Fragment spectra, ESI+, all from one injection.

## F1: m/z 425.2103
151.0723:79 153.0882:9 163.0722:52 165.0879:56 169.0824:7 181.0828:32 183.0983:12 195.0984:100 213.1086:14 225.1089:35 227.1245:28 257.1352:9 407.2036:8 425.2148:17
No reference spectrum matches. No confident formula. Retention 172 s.

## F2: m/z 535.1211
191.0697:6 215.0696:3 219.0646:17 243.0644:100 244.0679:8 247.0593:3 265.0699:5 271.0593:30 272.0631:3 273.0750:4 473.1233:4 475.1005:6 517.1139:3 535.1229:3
Ion C28H23O11+, likely [M+H]+ of C28H22O11; structure open. A better scan would help confirm this. Estimated probability 0.88. Retention 311 s.
Candidates for C28H22O11 [M+H]+, with the chance of each: ustilaginoidin I, Cc1cc(=O)c2c(O)c3c(cc2o1)C(c1c(O)cc(O)c2c(O)c4c(cc12)OC(CO)CC4=O)C(O)=CC3O, p=15%; something else, p=85%

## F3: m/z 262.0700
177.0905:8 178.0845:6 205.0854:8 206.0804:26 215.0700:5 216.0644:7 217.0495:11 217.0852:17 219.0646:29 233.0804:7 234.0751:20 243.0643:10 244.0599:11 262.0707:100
Ion C13H12NO5+, likely [M+H]+ of C13H11NO5; structure open. Estimated probability 0.72. Retention 241 s.

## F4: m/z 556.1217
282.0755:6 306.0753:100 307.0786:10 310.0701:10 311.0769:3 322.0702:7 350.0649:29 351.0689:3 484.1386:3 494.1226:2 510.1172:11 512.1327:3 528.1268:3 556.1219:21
Ion formula probably C30H22NO10+. Another ion of the same compound would help confirm this. Estimated probability 0.69. Retention 278 s.

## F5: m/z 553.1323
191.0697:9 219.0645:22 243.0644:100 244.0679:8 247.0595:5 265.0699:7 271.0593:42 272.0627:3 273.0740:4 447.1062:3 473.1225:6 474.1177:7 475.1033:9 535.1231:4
Ion C28H25O12+, likely [M+H]+ of C28H24O12; structure open. Estimated probability 0.78. Retention 310 s.

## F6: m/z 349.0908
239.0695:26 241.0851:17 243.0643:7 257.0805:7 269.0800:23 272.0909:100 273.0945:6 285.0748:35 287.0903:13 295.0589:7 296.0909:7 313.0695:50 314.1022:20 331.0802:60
Ion C17H17O8+, likely [M+H]+ of C17H16O8; structure open. Estimated probability 0.98. Retention 260 s.

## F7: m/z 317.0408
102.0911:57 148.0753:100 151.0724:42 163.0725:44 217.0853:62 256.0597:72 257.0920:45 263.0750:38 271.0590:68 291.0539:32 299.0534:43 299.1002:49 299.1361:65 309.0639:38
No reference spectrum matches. No confident formula. Low-mass fragments fit 102.0911 C5H12NO+. Retention 212 s.

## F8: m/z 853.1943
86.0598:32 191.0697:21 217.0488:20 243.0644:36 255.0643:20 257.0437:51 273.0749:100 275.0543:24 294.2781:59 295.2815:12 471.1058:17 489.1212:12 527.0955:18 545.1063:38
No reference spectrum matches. No confident formula. Low-mass fragments fit 86.0598 C4H8NO+. Retention 366 s.

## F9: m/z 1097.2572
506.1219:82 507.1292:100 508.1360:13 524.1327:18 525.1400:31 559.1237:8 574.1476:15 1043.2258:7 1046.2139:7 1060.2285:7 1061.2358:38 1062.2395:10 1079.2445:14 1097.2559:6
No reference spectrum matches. No confident formula. Precursor loses H2O to 1079.2445, 2 H2O to 1061.2358. Retention 379 s.

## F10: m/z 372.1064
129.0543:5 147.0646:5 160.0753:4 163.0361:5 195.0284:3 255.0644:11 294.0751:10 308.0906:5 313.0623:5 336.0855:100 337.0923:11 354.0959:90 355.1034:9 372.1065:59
Ion C19H18NO7+, likely [M+H]+ of C19H17NO7; structure open. Estimated probability 0.74. Retention 286 s.

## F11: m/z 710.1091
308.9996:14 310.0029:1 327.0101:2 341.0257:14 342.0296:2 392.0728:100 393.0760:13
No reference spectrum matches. Ranked ion formulas (unconfirmed): C29H29NO18P+ (score 0.21, explains 100%); C34H25NNaO15+ (score 0.11, explains 100%). Retention 279 s.

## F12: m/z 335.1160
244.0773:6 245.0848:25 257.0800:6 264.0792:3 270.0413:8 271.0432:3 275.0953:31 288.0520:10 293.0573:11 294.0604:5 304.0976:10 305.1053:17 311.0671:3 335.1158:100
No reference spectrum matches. Ranked ion formulas (unconfirmed): C15H19N4O3S+ (score 0.19, explains 53%). Precursor loses CH2O to 305.1053, C2H4O2 to 275.0953. Retention 165 s.

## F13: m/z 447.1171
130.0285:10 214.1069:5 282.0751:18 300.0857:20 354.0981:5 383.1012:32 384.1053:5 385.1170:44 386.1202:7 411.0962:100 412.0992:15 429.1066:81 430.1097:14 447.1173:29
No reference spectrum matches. No confident formula. Precursor loses H2O to 429.1066, 2 H2O to 411.0962, CH2O2 + H2O to 383.1012. Retention 566 s.

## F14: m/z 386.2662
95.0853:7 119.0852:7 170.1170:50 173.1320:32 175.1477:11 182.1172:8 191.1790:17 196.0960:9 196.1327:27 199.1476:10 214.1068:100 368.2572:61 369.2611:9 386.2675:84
Ion C24H36NO3+, likely [M+H]+ of C24H35NO3; structure open. Estimated probability 0.92. Retention 596 s.

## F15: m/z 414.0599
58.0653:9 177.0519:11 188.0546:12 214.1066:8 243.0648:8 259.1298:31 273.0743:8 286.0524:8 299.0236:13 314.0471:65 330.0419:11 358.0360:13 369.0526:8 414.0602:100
Ion formula probably C18H17NNaO7S+. Another ion of the same compound would help confirm this. Estimated probability 0.65. Retention 270 s.

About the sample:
Species: Alternaria
Instrument: Q Exactive
Study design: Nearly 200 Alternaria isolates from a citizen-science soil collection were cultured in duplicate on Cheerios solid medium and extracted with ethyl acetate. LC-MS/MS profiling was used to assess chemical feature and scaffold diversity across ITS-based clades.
Extract: ethyl acetate
Time: 3 weeks
Material: fungal culture extract
Method: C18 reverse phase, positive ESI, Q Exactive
Title: Chemical and Genetic Fungal Diversity
